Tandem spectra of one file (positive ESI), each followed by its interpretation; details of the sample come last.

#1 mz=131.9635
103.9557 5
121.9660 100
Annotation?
Likely inorganic or metal-containing ion. This scan alone may not settle the call. Eluted at 580 s.

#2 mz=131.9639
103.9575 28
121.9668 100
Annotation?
Likely inorganic or metal-containing ion. This scan alone may not settle the call. Eluted at 583 s.

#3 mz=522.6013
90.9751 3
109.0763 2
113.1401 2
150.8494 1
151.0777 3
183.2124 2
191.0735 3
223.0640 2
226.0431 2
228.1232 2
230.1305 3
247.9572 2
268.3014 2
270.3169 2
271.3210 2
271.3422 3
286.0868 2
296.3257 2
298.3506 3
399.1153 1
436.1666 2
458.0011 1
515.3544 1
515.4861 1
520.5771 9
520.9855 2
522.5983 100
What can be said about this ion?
Best ion formula, uncertain: C36H76N+. This scan alone may not settle the call. Eluted at 584 s.

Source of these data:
Organism: Homo sapiens
Instrument: maXis
Preparation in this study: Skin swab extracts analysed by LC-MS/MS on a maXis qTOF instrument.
Material: skin swab extract
Dataset: skin swabs
Keywords: skin swabs, lesions
